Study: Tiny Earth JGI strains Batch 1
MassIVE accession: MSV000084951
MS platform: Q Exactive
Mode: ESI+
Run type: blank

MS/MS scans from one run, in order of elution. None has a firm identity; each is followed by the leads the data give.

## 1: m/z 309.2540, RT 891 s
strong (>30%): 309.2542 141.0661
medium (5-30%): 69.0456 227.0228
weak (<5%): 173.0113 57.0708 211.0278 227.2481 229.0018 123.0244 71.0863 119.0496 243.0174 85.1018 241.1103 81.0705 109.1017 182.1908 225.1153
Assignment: Tentative composition C18H33N2O2+. Confidence 0.58.
Assigned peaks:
  m/z 309.2542 C18H33N2O2+ (precursor)
  m/z 141.0661 C6H9N2O2+
  m/z 119.0496 C8H7O+
  m/z 85.1018 C6H13+
  m/z 71.0863 C5H11+
  m/z 69.0456 C3H5N2+
  m/z 57.0708 C4H9+
Candidates, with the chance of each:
  dodecyl 2-imidazol-1-ylpropanoate, CCCCCCCCCCCCOC(=O)C(C)n1ccnc1 as [M+H]+ 0.07
  3-(3-dodecylimidazol-3-ium-1-yl)propanoic acid, CCCCCCCCCCCC[n+]1ccn(CCC(=O)O)c1 as [M]+ 0.06
  other 0.87

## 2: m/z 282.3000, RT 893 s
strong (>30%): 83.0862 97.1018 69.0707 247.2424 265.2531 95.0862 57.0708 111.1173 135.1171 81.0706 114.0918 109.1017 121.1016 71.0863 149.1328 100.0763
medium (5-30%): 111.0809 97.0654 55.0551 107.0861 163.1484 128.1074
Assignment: Fragments with one fitting formula: 81.0706 C6H9+, 71.0863 C5H11+, 69.0707 C5H9+, 57.0708 C4H9+, 55.0551 C4H7+.

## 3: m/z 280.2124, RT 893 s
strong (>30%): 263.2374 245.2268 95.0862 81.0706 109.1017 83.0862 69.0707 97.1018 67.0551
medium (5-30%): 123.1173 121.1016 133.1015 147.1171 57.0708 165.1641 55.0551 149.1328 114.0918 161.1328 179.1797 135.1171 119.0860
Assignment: Fragments with one fitting formula: 69.0707 C5H9+, 67.0551 C5H7+, 57.0708 C4H9+, 55.0551 C4H7+.

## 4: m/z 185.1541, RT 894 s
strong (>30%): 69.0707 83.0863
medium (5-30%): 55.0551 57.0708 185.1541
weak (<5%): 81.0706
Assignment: Ion C11H21O2+, likely [M+H]+ of C11H20O2; structure open. Confidence 0.88.
Assigned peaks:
  m/z 185.1541 C11H21O2+ (precursor)
  m/z 83.0863 C6H11+
  m/z 69.0707 C5H9+
  m/z 57.0708 C4H9+
  m/z 55.0551 C4H7+
Candidates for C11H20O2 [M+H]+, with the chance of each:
  6E-Nonenyl acetate, CCC=CCCCCCOC(C)=O 0.05
  3,7-dimethyloct-6-en-1-yl formate, CC(C)=CCCC(C)CCOC=O 0.05
  other 0.90

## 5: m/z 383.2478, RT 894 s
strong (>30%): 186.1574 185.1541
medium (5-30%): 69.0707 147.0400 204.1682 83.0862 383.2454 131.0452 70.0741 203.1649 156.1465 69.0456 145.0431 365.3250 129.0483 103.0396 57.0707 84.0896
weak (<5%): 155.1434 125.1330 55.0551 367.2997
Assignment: Fragments with one fitting formula: 103.0396 C4H7O3+, 83.0862 C6H11+, 69.0707 C5H9+, 69.0456 C3H5N2+, 57.0707 C4H9+.

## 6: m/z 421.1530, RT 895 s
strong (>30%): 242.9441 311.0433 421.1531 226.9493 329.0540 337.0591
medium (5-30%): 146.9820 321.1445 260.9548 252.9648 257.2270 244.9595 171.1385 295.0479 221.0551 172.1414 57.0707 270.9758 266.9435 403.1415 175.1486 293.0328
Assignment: Fragments with one fitting formula: 171.1385 C10H19O2+, 57.0707 C4H9+.

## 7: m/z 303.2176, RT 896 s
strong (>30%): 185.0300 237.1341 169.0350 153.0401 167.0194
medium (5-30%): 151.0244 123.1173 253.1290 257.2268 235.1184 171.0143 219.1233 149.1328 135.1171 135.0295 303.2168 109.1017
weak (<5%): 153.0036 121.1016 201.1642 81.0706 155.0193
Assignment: Fragments with one fitting formula: 123.1173 C9H15+, 109.1017 C8H13+.

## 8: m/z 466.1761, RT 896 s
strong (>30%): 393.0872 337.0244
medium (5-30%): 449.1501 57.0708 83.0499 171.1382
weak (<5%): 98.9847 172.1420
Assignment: Mass differences fit NH3 to 449.1501. Fragments with one fitting formula: 83.0499 C5H7O+, 57.0708 C4H9+. Candidate ion formulas, none certain: C19H34NO8P2+ (92% of fragment height); C24H30NNaO5P+ (92% of fragment height).
